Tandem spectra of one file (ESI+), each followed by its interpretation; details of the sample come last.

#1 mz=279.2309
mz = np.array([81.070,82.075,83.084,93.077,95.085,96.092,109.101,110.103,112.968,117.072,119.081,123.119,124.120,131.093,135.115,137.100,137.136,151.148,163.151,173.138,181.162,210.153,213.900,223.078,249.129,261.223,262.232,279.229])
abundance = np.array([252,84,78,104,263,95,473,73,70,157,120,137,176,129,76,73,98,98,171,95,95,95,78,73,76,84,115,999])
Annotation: By mass alone: 151.148 C11H19+, 109.101 C8H13+, 95.085 C7H11+, 81.070 C6H9+. Candidate ion formulas, none certain: C18H31O2+ 0.19. tR 5.7 min.

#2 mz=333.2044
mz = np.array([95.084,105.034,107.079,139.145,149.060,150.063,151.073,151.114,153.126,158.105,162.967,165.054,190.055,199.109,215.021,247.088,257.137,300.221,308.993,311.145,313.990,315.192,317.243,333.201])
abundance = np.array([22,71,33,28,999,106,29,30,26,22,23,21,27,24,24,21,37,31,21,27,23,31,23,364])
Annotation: C20H29O4+; most likely C20H28O4 as [M+H]+. No structure assigned. A better scan would help confirm this. tR 5.5 min.
Peak assignments: 149.060 = C9H9O2+; 105.034 = C7H5O+

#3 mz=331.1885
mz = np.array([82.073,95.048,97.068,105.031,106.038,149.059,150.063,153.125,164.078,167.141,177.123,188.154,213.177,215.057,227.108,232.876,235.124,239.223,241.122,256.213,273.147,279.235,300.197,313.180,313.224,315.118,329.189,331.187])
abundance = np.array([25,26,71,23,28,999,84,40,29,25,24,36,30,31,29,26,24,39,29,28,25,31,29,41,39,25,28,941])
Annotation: Ion formula probably C18H28NaO4+. tR 5.6 min.
Peak assignments: 331.187 = C18H28NaO4+ (precursor); 153.125 = C8H18NaO+; 149.059 = C9H9O2+

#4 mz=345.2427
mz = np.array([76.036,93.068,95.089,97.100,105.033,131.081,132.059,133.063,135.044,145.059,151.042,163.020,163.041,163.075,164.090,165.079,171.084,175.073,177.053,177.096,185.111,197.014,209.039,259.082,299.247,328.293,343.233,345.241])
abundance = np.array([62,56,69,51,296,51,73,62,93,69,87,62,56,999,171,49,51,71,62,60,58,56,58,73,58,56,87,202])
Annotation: Ion formula probably C22H33O3+. tR 5.8 min.
Peak assignments: 345.241 = C22H33O3+ (precursor); 163.075 = C10H11O2+; 135.044 = C8H7O2+; 105.033 = C7H5O+; 97.100 = C7H13+

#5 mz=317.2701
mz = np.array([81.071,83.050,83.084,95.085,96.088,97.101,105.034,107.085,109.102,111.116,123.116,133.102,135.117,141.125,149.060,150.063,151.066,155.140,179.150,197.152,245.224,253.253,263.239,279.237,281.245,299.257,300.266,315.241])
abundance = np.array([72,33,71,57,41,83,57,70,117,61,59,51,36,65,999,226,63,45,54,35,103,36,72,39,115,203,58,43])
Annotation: C18H37O4+; most likely C18H36O4 as [M+H]+. No structure assigned. tR 5.5 min.

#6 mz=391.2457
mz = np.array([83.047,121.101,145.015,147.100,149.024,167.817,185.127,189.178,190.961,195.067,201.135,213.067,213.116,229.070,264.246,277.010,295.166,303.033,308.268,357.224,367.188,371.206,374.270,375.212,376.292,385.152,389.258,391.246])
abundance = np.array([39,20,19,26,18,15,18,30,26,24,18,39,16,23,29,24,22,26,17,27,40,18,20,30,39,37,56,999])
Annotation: Ion formula probably C21H36NaO5+. A better scan would help confirm this. tR 5.5 min.

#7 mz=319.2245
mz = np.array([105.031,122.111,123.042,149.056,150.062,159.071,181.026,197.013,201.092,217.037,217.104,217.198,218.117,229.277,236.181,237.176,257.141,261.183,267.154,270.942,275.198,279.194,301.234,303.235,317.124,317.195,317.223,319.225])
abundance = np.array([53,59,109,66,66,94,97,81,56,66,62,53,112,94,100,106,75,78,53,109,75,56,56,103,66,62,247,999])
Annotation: Ion formula probably C18H32NaO3+. A better scan would help confirm this. tR 5.7 min.

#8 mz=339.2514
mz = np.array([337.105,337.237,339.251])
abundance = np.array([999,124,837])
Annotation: Ion formula probably C18H36NaO4+. tR 5.5 min.

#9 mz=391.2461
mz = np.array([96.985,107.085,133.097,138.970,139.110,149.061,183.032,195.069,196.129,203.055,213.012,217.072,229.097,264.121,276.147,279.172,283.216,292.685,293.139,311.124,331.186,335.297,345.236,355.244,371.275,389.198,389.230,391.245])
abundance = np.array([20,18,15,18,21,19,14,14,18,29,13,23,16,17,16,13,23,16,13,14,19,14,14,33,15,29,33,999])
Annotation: Ion formula probably C21H36NaO5+. A better scan would help confirm this. tR 5.5 min.

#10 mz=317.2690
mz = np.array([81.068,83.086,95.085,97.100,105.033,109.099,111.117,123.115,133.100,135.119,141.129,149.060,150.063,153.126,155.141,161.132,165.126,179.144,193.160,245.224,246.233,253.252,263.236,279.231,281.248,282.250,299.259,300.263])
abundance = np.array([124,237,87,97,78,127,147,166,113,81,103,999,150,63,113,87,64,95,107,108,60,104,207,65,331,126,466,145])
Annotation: Composition C18H37O4+; not identified further. Another ion of the same compound would help confirm this. tR 5.5 min.

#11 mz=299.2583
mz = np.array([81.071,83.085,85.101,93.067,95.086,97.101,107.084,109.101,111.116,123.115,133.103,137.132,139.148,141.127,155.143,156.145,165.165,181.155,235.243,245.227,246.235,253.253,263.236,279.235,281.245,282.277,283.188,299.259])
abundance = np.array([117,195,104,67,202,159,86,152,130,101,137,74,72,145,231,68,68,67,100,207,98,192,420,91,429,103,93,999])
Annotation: Composition C18H35O3+; not identified further. tR 5.5 min.
Peak assignments: 299.259 = C18H35O3+ (precursor); 263.236 = C18H31O+; 253.253 = C17H33O+; 246.235 = C18H30+•; 245.227 = C18H29+; 235.243 = C17H31+; 155.143 = C10H19O+; 141.127 = C9H17O+; 139.148 = C10H19+; 137.132 = C10H17+; 109.101 = C8H13+; 97.101 = C7H13+; 95.086 = C7H11+; 85.101 = C6H13+; 83.085 = C6H11+; 81.071 = C6H9+
Candidates for C18H34O3 [M+H]+, with the chance of each: 9-Oxooctadecanoic acid, CCCCCCCCCC(=O)CCCCCCCC(=O)O (0.06); FA 18:1+1O, CCCCCCCCC1OC1CCCCCCCC(=O)O (0.04); 10-Oxooctadecanoic acid, CCCCCCCCC(=O)CCCCCCCCC(=O)O (0.03); not listed (0.87)

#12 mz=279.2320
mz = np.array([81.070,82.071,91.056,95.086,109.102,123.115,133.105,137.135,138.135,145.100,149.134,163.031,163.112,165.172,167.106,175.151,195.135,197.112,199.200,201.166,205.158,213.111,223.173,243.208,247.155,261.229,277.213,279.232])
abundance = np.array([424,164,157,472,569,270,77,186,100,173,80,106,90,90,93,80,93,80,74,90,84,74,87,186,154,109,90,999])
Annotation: Composition C18H31O2+; not identified further. tR 5.6 min.

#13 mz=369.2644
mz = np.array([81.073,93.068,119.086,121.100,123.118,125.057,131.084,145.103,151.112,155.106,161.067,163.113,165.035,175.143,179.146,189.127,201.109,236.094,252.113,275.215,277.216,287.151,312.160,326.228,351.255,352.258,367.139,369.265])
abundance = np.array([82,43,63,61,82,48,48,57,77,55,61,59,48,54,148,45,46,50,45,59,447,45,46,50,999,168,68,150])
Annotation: Ion formula probably C21H37O5+. tR 5.6 min.
Peak assignments: 369.265 = C21H37O5+ (precursor); 351.255 = C21H35O4+; 277.216 = C18H29O2+; 189.127 = C13H17O+; 155.106 = C9H15O2+; 151.112 = C10H15O+; 119.086 = C9H11+

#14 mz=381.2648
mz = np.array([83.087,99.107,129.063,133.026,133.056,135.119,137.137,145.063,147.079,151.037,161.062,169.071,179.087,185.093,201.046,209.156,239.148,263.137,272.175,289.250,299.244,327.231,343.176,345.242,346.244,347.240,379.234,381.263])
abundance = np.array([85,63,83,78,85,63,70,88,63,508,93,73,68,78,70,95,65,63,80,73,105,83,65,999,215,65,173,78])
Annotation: Ion formula probably C22H37O5+. Some main peaks are unassigned, so the spectrum may be mixed. tR 5.8 min.

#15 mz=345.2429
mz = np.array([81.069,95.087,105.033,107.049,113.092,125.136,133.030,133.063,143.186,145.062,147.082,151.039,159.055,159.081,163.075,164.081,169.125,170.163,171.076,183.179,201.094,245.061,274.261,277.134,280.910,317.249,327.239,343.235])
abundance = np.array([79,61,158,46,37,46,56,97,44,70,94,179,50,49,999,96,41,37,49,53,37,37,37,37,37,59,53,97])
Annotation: C22H33O3+; most likely C22H32O3 as [M+H]+. No structure assigned. tR 5.7 min.
Peak assignments: 163.075 = C10H11O2+; 159.081 = C11H11O+; 151.039 = C8H7O3+; 107.049 = C7H7O+; 105.033 = C7H5O+; 95.087 = C7H11+
Candidates for C22H32O3 [M+H]+, with the chance of each: CCCC1CC2C3CCc4cc(O)c(OC)cc4C3CCC2(C)C1O (0.10); CC(O)CCC1(O)CCC2C3CCc4cc(O)ccc4C3CCC21C (0.05); anacardic acid diene, CCCC=CCC=CCCCCCCCc1cccc(O)c1C(=O)O (0.03); not listed (0.82)

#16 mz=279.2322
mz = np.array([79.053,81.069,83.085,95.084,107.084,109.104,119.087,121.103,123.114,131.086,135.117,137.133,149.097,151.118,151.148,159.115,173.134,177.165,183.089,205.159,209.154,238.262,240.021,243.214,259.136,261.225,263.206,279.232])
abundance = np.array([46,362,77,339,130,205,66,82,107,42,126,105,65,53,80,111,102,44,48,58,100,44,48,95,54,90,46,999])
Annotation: Composition C18H31O2+; not identified further. A better scan would help confirm this. tR 5.8 min.

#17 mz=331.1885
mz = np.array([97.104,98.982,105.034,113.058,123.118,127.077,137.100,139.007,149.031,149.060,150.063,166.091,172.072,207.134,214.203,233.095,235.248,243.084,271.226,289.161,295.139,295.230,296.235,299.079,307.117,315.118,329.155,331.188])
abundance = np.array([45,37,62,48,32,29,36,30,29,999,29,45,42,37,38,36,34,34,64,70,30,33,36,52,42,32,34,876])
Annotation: Ion formula probably C18H28NaO4+. tR 5.7 min.
Peak assignments: 331.188 = C18H28NaO4+ (precursor); 149.060 = C9H9O2+; 113.058 = C4H10NaO2+; 105.034 = C7H5O+

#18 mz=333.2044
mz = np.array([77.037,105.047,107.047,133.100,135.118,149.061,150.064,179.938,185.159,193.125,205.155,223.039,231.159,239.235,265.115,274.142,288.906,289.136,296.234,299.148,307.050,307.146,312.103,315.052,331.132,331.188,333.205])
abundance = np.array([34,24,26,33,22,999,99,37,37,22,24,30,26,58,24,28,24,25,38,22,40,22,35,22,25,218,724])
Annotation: Ion formula probably C20H29O4+. A better scan would help confirm this. tR 5.7 min.
Peak assignments: 333.205 = C20H29O4+ (precursor); 149.061 = C9H9O2+

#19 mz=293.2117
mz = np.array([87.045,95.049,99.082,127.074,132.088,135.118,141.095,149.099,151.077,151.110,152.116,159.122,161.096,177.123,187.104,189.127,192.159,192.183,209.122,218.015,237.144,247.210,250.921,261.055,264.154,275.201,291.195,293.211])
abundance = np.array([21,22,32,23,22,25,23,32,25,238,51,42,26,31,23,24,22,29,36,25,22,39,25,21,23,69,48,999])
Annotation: Ion formula probably C18H29O3+. tR 5.5 min.

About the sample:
Source: Homo sapiens
Acquired on: maXis
Material: feces
Data set: Danone fermentation study
